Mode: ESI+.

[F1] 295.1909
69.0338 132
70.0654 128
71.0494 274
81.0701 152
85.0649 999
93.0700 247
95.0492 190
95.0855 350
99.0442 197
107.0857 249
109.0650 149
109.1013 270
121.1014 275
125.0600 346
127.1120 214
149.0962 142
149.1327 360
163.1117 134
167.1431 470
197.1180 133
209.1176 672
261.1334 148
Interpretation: Mass differences fit C6H10O4 to 149.1327. By mass alone: 167.1431 C11H19O+, 163.1117 C11H15O+, 149.1327 C11H17+, 149.0962 C10H13O+, 127.1120 C8H15O+, 125.0600 C7H9O2+, 121.1014 C9H13+, 109.1013 C8H13+, 109.0650 C7H9O+, 107.0857 C8H11+, 99.0442 C5H7O2+, 95.0855 C7H11+, 95.0492 C6H7O+, 93.0700 C7H9+, 85.0649 C5H9O+, 81.0701 C6H9+, 71.0494 C4H7O+, 70.0654 C4H8N+, 69.0338 C4H5O+. No formula scored well. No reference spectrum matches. Eluted at 149 s.

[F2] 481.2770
52.0167 65
57.0704 98 C4H9+
60.8999 57
64.9777 185
71.0858 157 C5H11+
84.9711 77
85.1013 216 C6H13+
87.0441 169 C4H7O2+
89.0597 999 C4H9O2+
90.9766 208
91.8886 168
113.8655 69
133.0862 367 C6H13O3+
158.9639 77
177.1126 92 C8H17O4+
226.9520 88
283.1756 202 C12H27O7+
308.9316 79
318.0587 74
402.9701 74
481.2775 482 C24H42NaO8+ precursor
Interpretation: Likely formula C24H42O8 ([M+Na]+, ion C24H42NaO8+). This ion alone may not settle the call. Eluted at 406 s.

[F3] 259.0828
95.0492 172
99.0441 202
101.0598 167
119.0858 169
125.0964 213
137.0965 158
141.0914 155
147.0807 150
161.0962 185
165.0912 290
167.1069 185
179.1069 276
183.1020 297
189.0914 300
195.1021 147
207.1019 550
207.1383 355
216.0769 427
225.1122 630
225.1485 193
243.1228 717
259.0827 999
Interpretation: Mass differences fit HNCO to 216.0769. By mass alone: 141.0914 C8H13O2+, 137.0965 C9H13O+, 125.0964 C8H13O+, 119.0858 C9H11+, 101.0598 C5H9O2+, 99.0441 C5H7O2+, 95.0492 C6H7O+. No formula scored well. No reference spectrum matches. Eluted at 152 s.

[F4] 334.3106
55.0547 79 C4H7+
57.0703 113 C4H9+
67.0546 52 C5H7+
69.0702 94 C5H9+
72.0810 145 C4H10N+
81.0700 108 C6H9+
90.9766 120
93.0698 56 C7H9+
95.0855 90 C7H11+
97.0648 126 C6H9O+
97.1012 65 C7H13+
98.0601 93 C5H8NO+
101.0597 60
109.1013 58 C8H13+
111.0807 49 C7H11O+
113.0597 47
115.0755 56
121.1014 57 C9H13+
135.1171 55 C10H15+
158.9637 43
226.9518 55
334.3104 999 C22H40NO+ precursor
Interpretation: The ion is C22H40NO+. This scan alone may not settle the call. Eluted at 424 s.

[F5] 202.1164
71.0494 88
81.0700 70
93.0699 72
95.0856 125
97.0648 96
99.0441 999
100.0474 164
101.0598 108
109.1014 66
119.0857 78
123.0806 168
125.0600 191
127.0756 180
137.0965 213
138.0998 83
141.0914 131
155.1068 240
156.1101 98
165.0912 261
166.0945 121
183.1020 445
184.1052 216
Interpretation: Likely formula C10H16O4 ([M+H]+, ion C10H17O4+). The selected precursor is its M+1 isotope peak. Eluted at 108 s.

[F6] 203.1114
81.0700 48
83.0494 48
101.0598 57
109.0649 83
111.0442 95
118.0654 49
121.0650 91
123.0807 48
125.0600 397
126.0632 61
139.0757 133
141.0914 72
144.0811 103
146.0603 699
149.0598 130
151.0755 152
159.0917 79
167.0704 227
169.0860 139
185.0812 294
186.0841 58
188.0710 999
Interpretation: Ion formula probably C9H16NO4+. The selected precursor is its M+1 isotope peak. Eluted at 61 s.

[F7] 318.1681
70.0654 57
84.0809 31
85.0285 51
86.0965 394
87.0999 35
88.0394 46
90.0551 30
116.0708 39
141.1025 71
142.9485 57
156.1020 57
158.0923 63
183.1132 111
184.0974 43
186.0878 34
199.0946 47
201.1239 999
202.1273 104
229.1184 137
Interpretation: By mass alone: 158.0923 C6H12N3O2+, 156.1020 C8H14NO2+, 141.1025 C7H13N2O+, 86.0965 C5H12N+, 85.0285 C4H5O2+, 70.0654 C4H8N+. Often a marker: 86.0965 (leucine or isoleucine immonium); isomers are possible. No formula scored well. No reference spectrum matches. Eluted at 40 s.

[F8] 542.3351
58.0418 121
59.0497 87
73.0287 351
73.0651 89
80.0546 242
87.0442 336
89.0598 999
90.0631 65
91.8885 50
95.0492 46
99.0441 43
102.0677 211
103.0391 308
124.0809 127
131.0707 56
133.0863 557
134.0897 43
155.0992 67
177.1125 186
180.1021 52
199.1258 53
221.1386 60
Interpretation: By mass alone: 133.0863 C6H13O3+, 131.0707 C6H11O3+, 103.0391 C4H7O3+, 89.0598 C4H9O2+, 87.0442 C4H7O2+, 73.0651 C4H9O+, 73.0287 C3H5O2+, 59.0497 C3H7O+. Often a marker: 133.0863 (polyethylene glycol unit), 89.0598 (polyethylene glycol unit); isomers are possible. No formula scored well. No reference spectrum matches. Eluted at 206 s.

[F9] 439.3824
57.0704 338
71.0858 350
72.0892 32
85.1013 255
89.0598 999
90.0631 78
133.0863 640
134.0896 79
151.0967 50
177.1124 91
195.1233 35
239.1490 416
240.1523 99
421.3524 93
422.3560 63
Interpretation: Likely formula C23H48O6 ([M+NH4]+, ion C23H52NO6+). Likely class: Organooxygen compounds. The selected precursor is its M+1 isotope peak. Eluted at 369 s.

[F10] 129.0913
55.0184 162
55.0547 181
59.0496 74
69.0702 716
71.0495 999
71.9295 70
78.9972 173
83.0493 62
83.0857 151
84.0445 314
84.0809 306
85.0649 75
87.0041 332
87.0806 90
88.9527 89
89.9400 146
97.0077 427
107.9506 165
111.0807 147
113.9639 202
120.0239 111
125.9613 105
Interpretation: Mass differences fit H2O to 111.0807, CH2O2 to 83.0857, C2H4O2 to 69.0702. By mass alone: 111.0807 C7H11O+, 87.0806 C5H11O+, 85.0649 C5H9O+, 84.0809 C5H10N+, 84.0445 C4H6NO+, 83.0857 C6H11+, 83.0493 C5H7O+, 71.0495 C4H7O+, 69.0702 C5H9+, 59.0496 C3H7O+, 55.0547 C4H7+, 55.0184 C3H3O+. Often a marker: 84.0809 (lysine or pipecolate immonium), 84.0445 (glutamate or glutamine fragment); isomers are possible. No formula scored well. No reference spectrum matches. Eluted at 79 s.

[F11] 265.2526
57.0704 350 C4H9+
67.0546 295 C5H7+
69.0702 537 C5H9+
71.0858 175 C5H11+
81.0700 511 C6H9+
83.0857 561 C6H11+
93.0699 157 C7H9+
95.0855 519 C7H11+
97.1012 391 C7H13+
107.0855 153 C8H11+
109.1014 387 C8H13+
111.1170 154 C8H15+
121.1013 354 C9H13+
122.0715 565
123.1172 171 C9H15+
135.1172 280 C10H15+
137.1330 145 C10H17+
149.1327 217 C11H17+
163.1481 236 C12H19+
247.2419 430 C18H31+
249.1485 344
265.2524 999 C18H33O+ precursor
Interpretation: The ion is C18H33O+. Eluted at 358 s.

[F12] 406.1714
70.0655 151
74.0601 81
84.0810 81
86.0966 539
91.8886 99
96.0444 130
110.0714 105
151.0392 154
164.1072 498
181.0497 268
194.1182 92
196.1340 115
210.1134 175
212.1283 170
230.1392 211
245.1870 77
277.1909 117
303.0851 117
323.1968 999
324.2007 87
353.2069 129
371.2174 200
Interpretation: Mass differences fit C6H8O6 to 230.1392. By mass alone: 164.1072 C10H14NO+, 110.0714 C5H8N3+, 96.0444 C5H6NO+, 86.0966 C5H12N+, 84.0810 C5H10N+, 74.0601 C3H8NO+, 70.0655 C4H8N+. Often a marker: 86.0966 (leucine or isoleucine immonium), 70.0655 (proline immonium); isomers are possible. No formula scored well. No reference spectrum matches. Eluted at 115 s.

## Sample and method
Sample origin: Homo sapiens
Mass spectrometer: Q Exactive
Study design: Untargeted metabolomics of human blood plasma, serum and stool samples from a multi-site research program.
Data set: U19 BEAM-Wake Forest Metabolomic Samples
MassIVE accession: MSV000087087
